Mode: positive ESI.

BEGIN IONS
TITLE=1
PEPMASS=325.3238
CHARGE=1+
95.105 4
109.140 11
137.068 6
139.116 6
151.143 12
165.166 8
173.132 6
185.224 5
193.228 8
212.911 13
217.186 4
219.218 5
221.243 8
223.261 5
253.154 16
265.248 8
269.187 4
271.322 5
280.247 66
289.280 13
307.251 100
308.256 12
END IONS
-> Tentative composition C20H41N2O+. A better scan would help confirm this. Some main peaks are unassigned, so the spectrum may be mixed. Observed at 27.9 min.

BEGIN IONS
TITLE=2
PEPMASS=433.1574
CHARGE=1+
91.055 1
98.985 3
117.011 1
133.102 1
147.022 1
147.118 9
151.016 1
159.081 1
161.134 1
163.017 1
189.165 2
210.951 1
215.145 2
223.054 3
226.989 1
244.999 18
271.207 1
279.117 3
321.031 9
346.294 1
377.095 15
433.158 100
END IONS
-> Neutral losses: C4H8 to 377.095. Small ions: 161.134 C12H17+, 147.118 C11H15+. Formula candidates: C24H27NaO4P+ 0.16. Observed at 28.1 min.

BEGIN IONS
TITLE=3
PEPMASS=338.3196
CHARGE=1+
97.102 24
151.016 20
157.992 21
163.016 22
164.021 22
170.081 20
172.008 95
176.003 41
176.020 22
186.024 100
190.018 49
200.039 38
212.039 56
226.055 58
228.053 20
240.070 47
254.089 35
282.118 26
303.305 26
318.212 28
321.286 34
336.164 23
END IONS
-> Small ions: 97.102 C7H13+. Observed at 28.3 min.

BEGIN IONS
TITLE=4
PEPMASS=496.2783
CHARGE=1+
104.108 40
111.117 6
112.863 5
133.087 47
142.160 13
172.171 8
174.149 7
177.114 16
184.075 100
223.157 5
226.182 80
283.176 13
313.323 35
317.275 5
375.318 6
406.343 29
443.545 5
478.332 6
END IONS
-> Small ions: 172.171 C10H22NO+, 142.160 C9H20N+, 133.087 C6H13O3+, 104.108 C5H14NO+. Often a marker: 133.087 (polyethylene glycol unit), 104.108 (choline); isomers are possible. Observed at 28.3 min.

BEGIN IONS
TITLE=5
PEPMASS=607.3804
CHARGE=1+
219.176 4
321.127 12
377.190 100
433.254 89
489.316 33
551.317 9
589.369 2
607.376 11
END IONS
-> Formula candidates: C34H56O7P+ 0.90; C39H52NaO4+ 0.08. If right, neutral C34H55O7P, [M+H]+. Under C34H56O7P+: fragments: 551.317 C30H48O7P+, 489.316 C29H46O4P+, 433.254 C25H38O4P+, 377.190 C21H30O4P+, 321.127 C17H22O4P+, 219.176 C15H23O+. Observed at 28.4 min.

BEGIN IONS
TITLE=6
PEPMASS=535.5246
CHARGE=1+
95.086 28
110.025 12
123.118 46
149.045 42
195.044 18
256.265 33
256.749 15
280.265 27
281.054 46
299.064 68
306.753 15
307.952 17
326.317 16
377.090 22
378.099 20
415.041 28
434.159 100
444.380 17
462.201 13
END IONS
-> Small ions: 123.118 C9H15+, 110.025 C5H4NO2+, 95.086 C7H11+. Observed at 29.0 min.

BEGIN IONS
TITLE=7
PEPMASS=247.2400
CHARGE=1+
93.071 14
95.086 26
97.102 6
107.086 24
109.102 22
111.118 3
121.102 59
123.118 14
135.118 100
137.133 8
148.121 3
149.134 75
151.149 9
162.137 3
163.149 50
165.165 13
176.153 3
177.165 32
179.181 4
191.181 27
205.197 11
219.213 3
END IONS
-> Small ions: 97.102 C7H13+. Formula candidates: C13H31N2O2+ 0.08. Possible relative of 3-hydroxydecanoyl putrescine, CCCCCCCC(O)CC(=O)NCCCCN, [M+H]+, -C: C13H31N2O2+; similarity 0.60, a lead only. Observed at 29.1 min.

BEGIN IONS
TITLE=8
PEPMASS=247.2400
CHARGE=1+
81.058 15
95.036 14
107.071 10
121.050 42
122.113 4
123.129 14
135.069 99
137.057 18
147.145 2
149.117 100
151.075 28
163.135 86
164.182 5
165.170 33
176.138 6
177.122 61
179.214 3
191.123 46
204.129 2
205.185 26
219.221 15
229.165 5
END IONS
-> Unknown. Observed at 29.1 min.

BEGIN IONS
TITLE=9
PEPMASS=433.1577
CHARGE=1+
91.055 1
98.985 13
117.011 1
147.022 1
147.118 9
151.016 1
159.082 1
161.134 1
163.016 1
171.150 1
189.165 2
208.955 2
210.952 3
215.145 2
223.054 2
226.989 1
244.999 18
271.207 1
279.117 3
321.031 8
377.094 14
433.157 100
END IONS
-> Neutral losses: C4H8 to 377.094. Small ions: 171.150 C9H19N2O+, 161.134 C12H17+, 147.118 C11H15+. Formula candidates: C24H27NaO4P+ 0.09. Observed at 29.2 min.

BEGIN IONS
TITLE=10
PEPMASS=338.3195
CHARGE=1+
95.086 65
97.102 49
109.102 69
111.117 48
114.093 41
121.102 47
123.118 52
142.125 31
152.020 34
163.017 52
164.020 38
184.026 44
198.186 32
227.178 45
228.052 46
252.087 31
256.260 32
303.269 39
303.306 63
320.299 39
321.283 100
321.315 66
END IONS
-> Small ions: 123.118 C9H15+, 121.102 C9H13+, 114.093 C6H12NO+, 111.117 C8H15+, 109.102 C8H13+, 97.102 C7H13+, 95.086 C7H11+. Observed at 29.4 min.

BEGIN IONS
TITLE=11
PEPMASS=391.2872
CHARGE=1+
95.086 4
97.102 8 C7H13+
107.071 7 C4H11O3+
109.102 10 C8H13+
123.118 6 C9H15+
126.899 3
133.087 100
148.991 12
149.025 36 C8H5O3+
151.098 16 C6H15O4+
167.002 16
177.113 15
181.027 3
195.124 42
286.348 3
319.265 4 C21H35O2+ (C3H4O2 lost)
373.311 4
373.351 4
END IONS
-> Tentative composition C24H39O4+. Observed at 29.5 min.

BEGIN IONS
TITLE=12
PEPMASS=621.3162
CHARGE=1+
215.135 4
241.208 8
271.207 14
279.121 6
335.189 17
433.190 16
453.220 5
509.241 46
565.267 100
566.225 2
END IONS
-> The ion is C33H51O7P2+. A better scan would help confirm this. Observed at 29.7 min.

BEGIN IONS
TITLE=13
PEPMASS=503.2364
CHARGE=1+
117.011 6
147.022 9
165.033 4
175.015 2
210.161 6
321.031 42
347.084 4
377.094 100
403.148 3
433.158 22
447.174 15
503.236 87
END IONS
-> Neutral losses: C4H8 to 447.174. Formula candidates: C29H37NaO4P+ 0.19. Observed at 30.0 min.

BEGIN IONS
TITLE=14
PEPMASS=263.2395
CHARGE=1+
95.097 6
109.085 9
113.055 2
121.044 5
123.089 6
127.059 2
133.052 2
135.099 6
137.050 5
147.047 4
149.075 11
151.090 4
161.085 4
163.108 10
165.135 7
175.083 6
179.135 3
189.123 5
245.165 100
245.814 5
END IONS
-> The ion is C18H31O+. A better scan would help confirm this. Some main peaks are unassigned, so the spectrum may be mixed. Observed at 30.1 min.

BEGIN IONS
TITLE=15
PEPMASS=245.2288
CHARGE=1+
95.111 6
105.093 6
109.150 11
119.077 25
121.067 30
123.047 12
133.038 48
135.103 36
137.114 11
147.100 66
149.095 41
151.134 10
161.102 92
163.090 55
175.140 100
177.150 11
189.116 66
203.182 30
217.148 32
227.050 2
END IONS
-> The ion is C18H29+. This ion alone may not settle the call. Some main peaks are unassigned, so the spectrum may be mixed. Observed at 30.1 min.

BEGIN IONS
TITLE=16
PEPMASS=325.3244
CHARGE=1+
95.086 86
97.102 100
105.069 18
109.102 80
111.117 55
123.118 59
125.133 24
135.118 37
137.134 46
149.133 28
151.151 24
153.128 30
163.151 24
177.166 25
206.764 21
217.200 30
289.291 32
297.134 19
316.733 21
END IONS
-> Small ions: 137.134 C10H17+, 123.118 C9H15+, 111.117 C8H15+, 109.102 C8H13+, 97.102 C7H13+, 95.086 C7H11+. Formula candidates: C20H41N2O+ 0.48. Observed at 30.1 min.

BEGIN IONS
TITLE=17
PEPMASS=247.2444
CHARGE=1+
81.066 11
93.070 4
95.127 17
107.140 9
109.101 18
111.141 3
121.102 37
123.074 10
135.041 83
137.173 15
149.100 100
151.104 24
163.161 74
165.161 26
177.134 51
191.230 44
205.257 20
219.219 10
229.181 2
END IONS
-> The ion is C18H31+. A better scan would help confirm this. Some main peaks are unassigned, so the spectrum may be mixed. Observed at 31.3 min.

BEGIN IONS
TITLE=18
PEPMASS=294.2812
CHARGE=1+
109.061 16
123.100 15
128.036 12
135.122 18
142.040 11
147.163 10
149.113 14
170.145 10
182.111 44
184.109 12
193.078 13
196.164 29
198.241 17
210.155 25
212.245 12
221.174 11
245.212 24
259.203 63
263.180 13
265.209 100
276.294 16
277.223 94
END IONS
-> Not annotated. Observed at 31.5 min.

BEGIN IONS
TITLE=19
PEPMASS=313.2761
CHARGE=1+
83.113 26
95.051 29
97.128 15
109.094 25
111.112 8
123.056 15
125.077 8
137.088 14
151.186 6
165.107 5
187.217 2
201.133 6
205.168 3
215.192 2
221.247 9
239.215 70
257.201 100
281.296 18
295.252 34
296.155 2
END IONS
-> The ion is C19H37O3+. A better scan would help confirm this. Some main peaks are unassigned, so the spectrum may be mixed. Observed at 31.8 min.

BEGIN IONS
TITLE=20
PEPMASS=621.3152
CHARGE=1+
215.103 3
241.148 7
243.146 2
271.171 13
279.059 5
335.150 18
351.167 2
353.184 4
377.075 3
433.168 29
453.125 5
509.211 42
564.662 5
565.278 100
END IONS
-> The ion is C33H51O7P2+. A better scan would help confirm this. Some main peaks are unassigned, so the spectrum may be mixed. Observed at 31.9 min.

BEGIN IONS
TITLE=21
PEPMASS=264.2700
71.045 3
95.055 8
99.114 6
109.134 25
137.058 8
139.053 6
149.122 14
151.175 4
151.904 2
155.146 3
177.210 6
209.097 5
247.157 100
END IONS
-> Tentative composition C18H34N+. A better scan would help confirm this. Some main peaks are unassigned, so the spectrum may be mixed. Observed at 32.0 min.

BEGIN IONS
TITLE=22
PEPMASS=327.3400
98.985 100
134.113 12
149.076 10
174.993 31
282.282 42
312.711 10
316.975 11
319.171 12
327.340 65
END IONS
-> Tentative composition C20H43N2O+. A better scan would help confirm this. Observed at 32.2 min.

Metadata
Species: Mus musculus
Acquired on: LTQ Orbitrap Velos
Preparation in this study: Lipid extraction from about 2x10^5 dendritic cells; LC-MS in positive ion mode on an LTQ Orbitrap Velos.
Treatment: mock inoculum
Time: 4 h
Material: dendritic cells
Method: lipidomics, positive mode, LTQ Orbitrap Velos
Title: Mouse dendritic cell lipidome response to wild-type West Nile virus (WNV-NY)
